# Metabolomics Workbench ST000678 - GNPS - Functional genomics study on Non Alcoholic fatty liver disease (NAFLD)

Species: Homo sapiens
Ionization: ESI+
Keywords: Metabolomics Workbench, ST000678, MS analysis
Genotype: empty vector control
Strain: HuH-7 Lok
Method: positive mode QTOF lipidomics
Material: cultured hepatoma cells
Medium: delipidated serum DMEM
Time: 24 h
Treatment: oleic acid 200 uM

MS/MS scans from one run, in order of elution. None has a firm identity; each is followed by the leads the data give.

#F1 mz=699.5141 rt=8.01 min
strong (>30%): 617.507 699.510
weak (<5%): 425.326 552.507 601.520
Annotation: Reads as inorganic or metal-containing ion.

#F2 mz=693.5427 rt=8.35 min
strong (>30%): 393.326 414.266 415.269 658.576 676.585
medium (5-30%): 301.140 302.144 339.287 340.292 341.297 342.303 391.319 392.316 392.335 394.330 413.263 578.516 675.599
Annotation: Ion formula probably C43H74NaO5+. Another ion of the same compound would help confirm this.

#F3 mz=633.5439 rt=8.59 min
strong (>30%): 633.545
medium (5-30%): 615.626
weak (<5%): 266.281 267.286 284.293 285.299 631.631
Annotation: Ion formula probably C38H74NaO5+. Another ion of the same compound would help confirm this.

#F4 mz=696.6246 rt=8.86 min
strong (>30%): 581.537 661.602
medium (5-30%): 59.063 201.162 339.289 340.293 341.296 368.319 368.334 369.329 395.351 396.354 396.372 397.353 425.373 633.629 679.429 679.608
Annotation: Ion formula probably C46H82NO3+. A better scan would help confirm this.

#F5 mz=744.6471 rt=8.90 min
strong (>30%): 709.612 727.617 [C45H84NaO5+ loss of NH3] 744.648 [C45H87NNaO5+ precursor]
medium (5-30%): 197.075 339.282 367.323 [C26H41N+•] 421.365 445.370 603.529 [C37H72NaO4+] 629.535 727.551
weak (<5%): 149.137 325.290 343.305 371.324 417.344 603.576 709.522
Annotation: Ion formula probably C45H87NNaO5+. Another ion of the same compound would help confirm this.

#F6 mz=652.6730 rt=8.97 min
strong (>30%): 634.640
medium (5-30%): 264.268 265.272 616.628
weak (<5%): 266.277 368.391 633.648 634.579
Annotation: Ranked ion formulas (unconfirmed): C46H86N+ 0.25.

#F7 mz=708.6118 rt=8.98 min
strong (>30%): 409.332 [C25H45O4+] 708.615 [C43H82NO6+ precursor]
medium (5-30%): 383.313 [C23H43O4+] 603.535 [C39H71O4+] 607.400 663.460
weak (<5%): 59.063 385.353 411.342 435.353 437.368 495.270 551.337 575.518 [C41H67O+] 663.438 673.625 691.567 699.587
Annotation: Ion formula probably C43H82NO6+.

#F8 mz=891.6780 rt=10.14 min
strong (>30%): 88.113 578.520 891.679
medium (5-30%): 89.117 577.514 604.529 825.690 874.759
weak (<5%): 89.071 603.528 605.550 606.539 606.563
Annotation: Ion formula probably C55H96KO6+. Another ion of the same compound would help confirm this.

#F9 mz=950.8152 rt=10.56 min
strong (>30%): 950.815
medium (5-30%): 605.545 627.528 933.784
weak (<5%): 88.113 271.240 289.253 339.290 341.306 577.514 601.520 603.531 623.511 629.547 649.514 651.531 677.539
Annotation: Composition C61H108NO6+; not identified further.

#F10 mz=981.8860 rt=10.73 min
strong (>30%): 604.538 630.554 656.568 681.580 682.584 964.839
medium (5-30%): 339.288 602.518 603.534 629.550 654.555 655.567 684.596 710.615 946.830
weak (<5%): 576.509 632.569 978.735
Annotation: Ion formula probably C64H117O6+.

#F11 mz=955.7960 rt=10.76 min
strong (>30%): 578.523 603.535 [C39H71O4+] 604.539 630.555 631.567 [C41H75O4+] 632.570 655.566 656.570 938.825
medium (5-30%): 339.290 [C21H39O3+] 577.520 [C37H69O4+] 627.534 628.539 629.551 [C41H73O4+] 681.582 682.586 [C43H79NaO4+•] 920.814 952.797
Annotation: Ion formula probably C58H108NaO8+. Another ion of the same compound would help confirm this.

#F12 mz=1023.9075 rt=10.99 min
strong (>30%): 1023.901 [C65H119N2O6+ precursor]
medium (5-30%): 938.818 [C60H108NO6+ loss of C5H11N]
weak (<5%): 59.062 591.519 724.637 736.627 963.822 [C62H109NO6+•] 963.867 [C64H115O5+ loss of CH4N2O] 965.843 987.788 1006.893 1020.605 1020.636
Annotation: Ion formula probably C65H119N2O6+. Another ion of the same compound would help confirm this.

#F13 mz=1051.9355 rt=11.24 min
strong (>30%): 966.844 [C62H112NO6+ loss of C5H11N] 991.872 [C65H115O6+ loss of C2H8N2] 1051.935 [C67H123N2O6+ precursor]
medium (5-30%): 993.860 [C63H113N2O6+ loss of C4H10]
weak (<5%): 59.063 752.674 [C46H90NO6+] 950.865 969.874 [C65H113N2O3+ loss of C2H10O3] 992.759 1034.881 1034.926 1041.897
Annotation: Ion formula probably C67H123N2O6+. Another ion of the same compound would help confirm this.

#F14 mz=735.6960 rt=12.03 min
strong (>30%): 735.701 [C51H91O2+ precursor]
medium (5-30%): 369.351 [C27H45+] 447.419 [C30H55O2+]
weak (<5%): 184.073 243.206 259.238 301.287 349.339 356.992 367.356 [C24H47O2+] 367.382 433.398 513.472 529.498 [C36H65O2+] 595.544 [C41H71O2+] 609.545 610.256 623.581
Annotation: Likely the lipid CE 24:1 (C51H90O2, [M+H]+).
